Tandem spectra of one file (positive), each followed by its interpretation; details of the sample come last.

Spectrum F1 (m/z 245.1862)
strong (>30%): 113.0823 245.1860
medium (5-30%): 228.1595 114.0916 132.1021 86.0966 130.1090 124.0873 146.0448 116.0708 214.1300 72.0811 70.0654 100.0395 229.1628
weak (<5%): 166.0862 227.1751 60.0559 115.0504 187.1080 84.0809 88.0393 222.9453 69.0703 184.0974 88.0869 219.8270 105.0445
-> Losses from the precursor: NH3 to 228.1595. Likely formula C12H24N2O3 ([M+H]+, ion C12H25N2O3+). It comes off at 0.7 min.

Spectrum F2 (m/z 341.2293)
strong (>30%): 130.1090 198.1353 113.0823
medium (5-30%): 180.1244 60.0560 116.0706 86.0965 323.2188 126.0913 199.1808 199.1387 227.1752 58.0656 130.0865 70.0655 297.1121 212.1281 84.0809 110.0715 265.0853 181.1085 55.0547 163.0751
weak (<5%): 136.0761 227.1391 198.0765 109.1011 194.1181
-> Losses from the precursor: H2O to 323.2188. Best ion formula, uncertain: C15H29N6O3+. Confidence 0.51. It comes off at 2.5 min.

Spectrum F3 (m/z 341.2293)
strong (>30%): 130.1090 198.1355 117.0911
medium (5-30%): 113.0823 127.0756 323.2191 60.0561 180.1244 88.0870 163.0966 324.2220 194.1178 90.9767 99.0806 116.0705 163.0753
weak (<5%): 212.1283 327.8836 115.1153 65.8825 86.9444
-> Losses from the precursor: H2O to 323.2191. Best ion formula, uncertain: C15H29N6O3+. Confidence 0.51. It comes off at 2.0 min.

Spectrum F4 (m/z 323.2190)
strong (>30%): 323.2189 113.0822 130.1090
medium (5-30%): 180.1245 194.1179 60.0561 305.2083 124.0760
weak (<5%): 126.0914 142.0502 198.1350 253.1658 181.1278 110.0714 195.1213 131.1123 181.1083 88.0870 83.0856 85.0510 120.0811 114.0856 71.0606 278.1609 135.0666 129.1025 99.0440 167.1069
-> Losses from the precursor: H2O to 305.2083. Small ions: 113.0822 C4H9N4+, 110.0714 C5H8N3+. Formula candidates: C15H27N6O2+ (score 0.82, explains 87%). Top candidate: [M+H]+ of C15H26N6O2. It comes off at 2.5 min.

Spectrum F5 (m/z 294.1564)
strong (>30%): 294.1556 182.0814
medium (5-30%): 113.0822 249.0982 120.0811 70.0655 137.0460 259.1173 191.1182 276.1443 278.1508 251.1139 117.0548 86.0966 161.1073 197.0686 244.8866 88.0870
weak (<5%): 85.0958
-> Losses from the precursor: C2H7N to 249.0982. Small ions: 120.0811 C8H10N+, 113.0822 C4H9N4+, 70.0655 C4H8N+. Possible markers: 120.0811 (phenylalanine immonium), 70.0655 (proline immonium). Formula candidates: C13H20N5O3+ (score 0.80, explains 72%). Top candidate: [M+H]+ of C13H19N5O3. It comes off at 0.9 min.

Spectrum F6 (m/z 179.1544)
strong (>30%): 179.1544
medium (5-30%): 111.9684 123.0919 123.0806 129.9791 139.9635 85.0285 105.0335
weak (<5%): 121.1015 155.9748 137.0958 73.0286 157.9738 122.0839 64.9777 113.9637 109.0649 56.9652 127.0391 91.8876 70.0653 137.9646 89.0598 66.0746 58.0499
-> Losses from the precursor: C4H8 to 123.0919. Best ion formula, uncertain: C11H19N2+. It comes off at 4.4 min.

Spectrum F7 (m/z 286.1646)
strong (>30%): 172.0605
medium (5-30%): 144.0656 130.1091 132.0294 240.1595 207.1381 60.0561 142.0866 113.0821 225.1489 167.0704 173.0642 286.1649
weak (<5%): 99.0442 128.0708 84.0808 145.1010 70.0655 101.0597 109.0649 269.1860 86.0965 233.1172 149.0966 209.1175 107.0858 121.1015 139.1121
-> Likely formula C14H23NO5 ([M+H]+, ion C14H24NO5+). This scan alone may not settle the call. Confidence 0.90. It comes off at 2.5 min.

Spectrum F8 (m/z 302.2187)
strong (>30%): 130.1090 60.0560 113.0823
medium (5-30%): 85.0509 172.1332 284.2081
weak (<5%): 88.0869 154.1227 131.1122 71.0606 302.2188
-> Small ions: 113.0823 C4H9N4+. Formula candidates: C13H28N5O3+ (score 0.88, explains 87%). Top candidate: [M+H]+ of C13H27N5O3. It comes off at 2.7 min.

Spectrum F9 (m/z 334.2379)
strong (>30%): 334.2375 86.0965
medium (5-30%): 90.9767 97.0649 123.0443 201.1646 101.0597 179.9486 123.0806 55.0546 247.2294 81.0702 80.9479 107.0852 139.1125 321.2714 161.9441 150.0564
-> Best ion formula, uncertain: C20H32NO3+. Confidence 0.83. It comes off at 4.7 min.

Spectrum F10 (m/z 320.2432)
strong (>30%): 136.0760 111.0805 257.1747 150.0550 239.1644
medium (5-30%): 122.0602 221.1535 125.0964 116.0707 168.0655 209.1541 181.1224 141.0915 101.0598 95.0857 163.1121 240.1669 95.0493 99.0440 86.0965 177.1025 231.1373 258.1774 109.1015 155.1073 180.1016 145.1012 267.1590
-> Best ion formula, uncertain: C16H34NO5+. Confidence 0.81. It comes off at 2.5 min.

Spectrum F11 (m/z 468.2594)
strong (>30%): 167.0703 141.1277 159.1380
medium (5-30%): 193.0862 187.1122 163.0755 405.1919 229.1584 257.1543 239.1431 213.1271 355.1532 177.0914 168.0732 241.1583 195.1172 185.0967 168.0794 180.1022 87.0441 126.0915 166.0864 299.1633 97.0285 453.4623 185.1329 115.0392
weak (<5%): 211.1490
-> Best ion formula, uncertain: C24H38NO8+. Confidence 0.81. It comes off at 3.0 min.

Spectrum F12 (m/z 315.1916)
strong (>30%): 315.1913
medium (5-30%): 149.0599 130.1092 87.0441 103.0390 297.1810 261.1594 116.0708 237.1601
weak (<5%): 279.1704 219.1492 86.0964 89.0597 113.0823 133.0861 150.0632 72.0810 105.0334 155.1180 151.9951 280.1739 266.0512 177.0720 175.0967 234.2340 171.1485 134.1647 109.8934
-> Losses from the precursor: H2O to 297.1810, 2 H2O to 279.1704, 3 H2O to 261.1594. Likely formula C15H26N2O5 ([M+H]+, ion C15H27N2O5+). This scan alone may not settle the call. Confidence 0.85. It comes off at 2.0 min.

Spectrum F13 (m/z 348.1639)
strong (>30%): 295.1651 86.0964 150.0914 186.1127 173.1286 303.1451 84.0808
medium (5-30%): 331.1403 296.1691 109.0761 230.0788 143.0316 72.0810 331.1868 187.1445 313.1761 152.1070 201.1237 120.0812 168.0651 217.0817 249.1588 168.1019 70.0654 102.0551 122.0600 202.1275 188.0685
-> Small ions: 173.1286 C8H17N2O2+, 150.0914 C9H12NO+, 86.0964 C5H12N+. Possible markers: 86.0964 (leucine or isoleucine immonium). Formula candidates: C14H23N5NaO4+ (score 0.08, explains 78%). It comes off at 0.5 min.

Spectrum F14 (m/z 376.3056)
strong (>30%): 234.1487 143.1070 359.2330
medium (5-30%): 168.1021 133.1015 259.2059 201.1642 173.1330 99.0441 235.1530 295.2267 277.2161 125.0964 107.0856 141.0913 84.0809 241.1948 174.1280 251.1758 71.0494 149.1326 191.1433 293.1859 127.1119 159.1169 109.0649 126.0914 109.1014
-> Best ion formula, uncertain: C20H42NO5+. The call may need more than this one scan. Confidence 0.57. It comes off at 3.1 min.

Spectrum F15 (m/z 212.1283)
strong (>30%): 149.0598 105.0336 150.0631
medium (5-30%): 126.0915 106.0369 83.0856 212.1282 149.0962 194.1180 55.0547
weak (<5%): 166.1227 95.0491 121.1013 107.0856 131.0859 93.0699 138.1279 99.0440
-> Losses from the precursor: C5H7NO3 to 83.0856. [M+NH4]+ of C11H14O3, probably 2-ethoxyethyl benzoate, CCOCCOC(=O)c1ccccc1. Confidence 0.74. It comes off at 3.2 min.
Candidates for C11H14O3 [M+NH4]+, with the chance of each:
  2-ethoxyethyl benzoate, CCOCCOC(=O)c1ccccc1 (74%)
  2-ethoxy-2-phenyl-1,3-dioxolane, CCOC1(c2ccccc2)OCCO1 (6%)
  not listed (20%)

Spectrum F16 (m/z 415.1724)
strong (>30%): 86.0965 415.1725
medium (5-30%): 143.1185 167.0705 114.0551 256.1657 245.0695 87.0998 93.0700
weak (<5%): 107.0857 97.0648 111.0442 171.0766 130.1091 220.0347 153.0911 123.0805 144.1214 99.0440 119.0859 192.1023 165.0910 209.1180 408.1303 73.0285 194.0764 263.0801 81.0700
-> Small ions: 167.0705 C9H11O3+, 143.1185 C7H15N2O+, 86.0965 C5H12N+. Possible markers: 86.0965 (leucine or isoleucine immonium). Formula candidates: C19H23N6O5+ (score 0.12, explains 81%). It comes off at 3.1 min.

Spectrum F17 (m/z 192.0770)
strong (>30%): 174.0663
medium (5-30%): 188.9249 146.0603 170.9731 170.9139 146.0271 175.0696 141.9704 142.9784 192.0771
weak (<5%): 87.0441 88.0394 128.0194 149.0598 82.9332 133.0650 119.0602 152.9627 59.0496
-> Losses from the precursor: H2O to 174.0663. Best ion formula, uncertain: C9H10N3O2+. Confidence 0.51. It comes off at 0.7 min.

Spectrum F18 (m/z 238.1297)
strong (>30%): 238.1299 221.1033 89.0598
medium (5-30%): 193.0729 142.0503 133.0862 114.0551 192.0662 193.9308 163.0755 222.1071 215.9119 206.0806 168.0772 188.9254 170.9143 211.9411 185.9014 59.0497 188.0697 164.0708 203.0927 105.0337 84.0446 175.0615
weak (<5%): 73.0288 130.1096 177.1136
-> Losses from the precursor: NH3 to 221.1033, C2H7N to 193.0729. Small ions: 168.0772 C7H10N3O2+, 89.0598 C4H9O2+. Possible markers: 89.0598 (polyethylene glycol unit). Formula candidates: C10H16N5O2+ (score 0.74, explains 49%). It comes off at 1.1 min.

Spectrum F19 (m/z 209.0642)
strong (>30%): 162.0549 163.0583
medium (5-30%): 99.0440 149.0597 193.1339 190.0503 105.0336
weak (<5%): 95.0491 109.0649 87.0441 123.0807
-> Likely formula C10H9NO4 ([M+H]+, ion C10H10NO4+). The selected precursor is its M+1 isotope peak. Confidence 0.79. It comes off at 2.1 min.

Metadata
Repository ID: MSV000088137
